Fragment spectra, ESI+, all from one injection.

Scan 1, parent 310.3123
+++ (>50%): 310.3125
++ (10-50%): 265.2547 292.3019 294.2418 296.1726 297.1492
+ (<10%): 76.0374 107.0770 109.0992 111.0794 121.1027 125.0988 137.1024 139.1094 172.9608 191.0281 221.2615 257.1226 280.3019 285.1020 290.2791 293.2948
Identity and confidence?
Ion formula probably C20H40NO+. Elutes at 473 s.

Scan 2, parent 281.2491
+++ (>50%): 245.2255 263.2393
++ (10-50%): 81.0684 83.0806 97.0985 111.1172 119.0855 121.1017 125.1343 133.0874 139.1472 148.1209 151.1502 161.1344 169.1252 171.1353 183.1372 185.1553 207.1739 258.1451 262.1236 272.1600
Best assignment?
Mass differences fit H2O to 263.2393. Fragments with one fitting formula: 121.1017 C9H13+, 111.1172 C8H15+. Formula: undetermined. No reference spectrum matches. Elutes at 475 s.

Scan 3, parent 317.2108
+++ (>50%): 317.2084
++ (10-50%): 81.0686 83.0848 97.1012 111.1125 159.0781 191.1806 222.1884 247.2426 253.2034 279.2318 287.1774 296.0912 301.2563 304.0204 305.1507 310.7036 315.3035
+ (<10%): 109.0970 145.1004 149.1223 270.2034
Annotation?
Ion formula C18H30NaO3+; adduct and structure open. Another ion of the same compound would help confirm this. Elutes at 476 s.

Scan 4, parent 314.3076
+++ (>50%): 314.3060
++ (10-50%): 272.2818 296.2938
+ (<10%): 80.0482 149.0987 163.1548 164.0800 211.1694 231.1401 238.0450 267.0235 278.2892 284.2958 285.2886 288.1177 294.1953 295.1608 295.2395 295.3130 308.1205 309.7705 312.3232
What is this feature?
Ion formula probably C19H40NO2+. Elutes at 476 s.

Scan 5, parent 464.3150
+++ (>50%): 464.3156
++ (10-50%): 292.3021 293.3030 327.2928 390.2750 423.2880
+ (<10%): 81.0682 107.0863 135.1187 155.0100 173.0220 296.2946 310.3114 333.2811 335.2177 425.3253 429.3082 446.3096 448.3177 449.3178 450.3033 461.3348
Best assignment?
A weak lead: LPE O-18:2, C23H46NO6P, [M+H]+. Elutes at 478 s.
Peak assignments: 107.0863: C8H11+; 155.0100: C3H8O5P+; 173.0220: C3H10O6P+; 292.3021: C20H38N+; 296.2946: C19H38NO+; 310.3114: C20H40NO+; 333.2811: C22H37O2+; 390.2750: C20H41NO4P+ (C3H6O2 lost); 423.2880: C21H44O6P+ (C2H3N lost); 464.3156: C23H47NO6P+ (precursor)

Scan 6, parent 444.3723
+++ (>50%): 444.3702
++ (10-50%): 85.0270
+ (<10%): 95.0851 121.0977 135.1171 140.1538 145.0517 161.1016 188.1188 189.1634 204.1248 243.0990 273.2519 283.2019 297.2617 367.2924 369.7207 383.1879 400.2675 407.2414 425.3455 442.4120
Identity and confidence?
Ion formula probably C25H50NO5+. This scan alone may not settle the call. Elutes at 478 s.

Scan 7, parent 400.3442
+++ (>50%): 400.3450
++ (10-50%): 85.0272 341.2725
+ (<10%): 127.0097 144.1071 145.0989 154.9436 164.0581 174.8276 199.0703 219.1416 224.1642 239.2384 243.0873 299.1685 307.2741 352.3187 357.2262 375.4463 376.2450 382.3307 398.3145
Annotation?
Ion formula C23H46NO4+; adduct and structure open. Elutes at 479 s.

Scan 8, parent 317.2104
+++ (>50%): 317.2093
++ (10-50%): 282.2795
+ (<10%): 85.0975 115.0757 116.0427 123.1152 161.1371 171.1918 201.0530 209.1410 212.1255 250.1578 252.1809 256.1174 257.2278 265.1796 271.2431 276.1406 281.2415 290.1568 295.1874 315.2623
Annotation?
Ion formula C18H30NaO3+; adduct and structure open. Another ion of the same compound would help confirm this. Elutes at 479 s.

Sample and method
Sample origin: Mus musculus
Acquired on: maXis
Preparation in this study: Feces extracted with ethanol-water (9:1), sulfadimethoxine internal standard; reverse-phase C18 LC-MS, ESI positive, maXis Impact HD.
Material: feces
Treatment: high-fat diet
Method: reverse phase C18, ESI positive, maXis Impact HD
Genotype: Iga knockout
Extract: ethanol-water (9:1)
Health: obese no IgA
Antibiotics: none
Time: 11 months
Strain: C57Bl/6
Data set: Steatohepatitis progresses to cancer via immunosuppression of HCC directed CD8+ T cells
